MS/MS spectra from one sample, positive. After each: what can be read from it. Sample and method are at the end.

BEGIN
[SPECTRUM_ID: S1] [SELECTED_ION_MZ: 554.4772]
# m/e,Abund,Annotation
76.0400,28,C2H6NO2+
97.1048,8,
139.1104,5,
142.9389,96,
219.2060,10,
237.2211,17,C16H29O+
254.2299,7,
266.2443,6,
284.2537,5,
294.2448,7,C18H32NO2+
312.1896,5,
312.2534,100,C18H34NO3+
313.2553,13,
326.2708,7,C19H36NO3+
329.6774,6,
330.2654,29,C18H36NO4+
331.2646,4,
497.3745,5,
509.5067,6,
511.2845,34,
512.2879,5,
551.6358,10,
END
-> Tentatively CC(C)CCCCCCCCCCCC(=O)OC(CCCCCCCCCCC(C)C)CC(=O)NCC(=O)O or a related isomer (C33H63NO5, [M+H]+). It comes off at 13.5 min.
Ranked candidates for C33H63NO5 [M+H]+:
CC(C)CCCCCCCCCCCC(=O)OC(CCCCCCCCCCC(C)C)CC(=O)NCC(=O)O, p=10%
Topostin B-553, CCCCCCCCCCCCCC(CC(=O)NCC(=O)O)OC(=O)CCCCCCCCCCCC(C)C, p=6%
something else, p=84%

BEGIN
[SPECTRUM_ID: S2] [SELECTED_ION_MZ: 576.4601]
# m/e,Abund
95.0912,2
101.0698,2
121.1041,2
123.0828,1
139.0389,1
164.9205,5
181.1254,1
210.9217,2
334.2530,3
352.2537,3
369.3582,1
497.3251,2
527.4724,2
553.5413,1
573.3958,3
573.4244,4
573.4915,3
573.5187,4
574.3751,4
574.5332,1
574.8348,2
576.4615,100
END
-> The ion is C33H63NNaO5+. Another ion of the same compound would help confirm this. It comes off at 13.5 min.

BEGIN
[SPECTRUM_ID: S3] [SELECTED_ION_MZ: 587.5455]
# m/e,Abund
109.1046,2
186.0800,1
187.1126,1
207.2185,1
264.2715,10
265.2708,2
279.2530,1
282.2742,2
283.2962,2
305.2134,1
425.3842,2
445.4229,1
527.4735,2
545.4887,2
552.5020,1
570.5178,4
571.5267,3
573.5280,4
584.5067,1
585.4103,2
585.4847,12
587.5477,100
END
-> Ion formula probably C36H72N2NaO2+. Another ion of the same compound would help confirm this. It comes off at 13.5 min.

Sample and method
Organism: Mus musculus
Instrument: maXis
Health: NASH, obesity, HCC
Antibiotics: none
Material: feces
Extract: ethanol-water (9:1)
Time: 11 months
Treatment: high-fat diet
Method: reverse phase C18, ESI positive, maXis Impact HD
Genotype: wild type
Strain: C57Bl/6
Study: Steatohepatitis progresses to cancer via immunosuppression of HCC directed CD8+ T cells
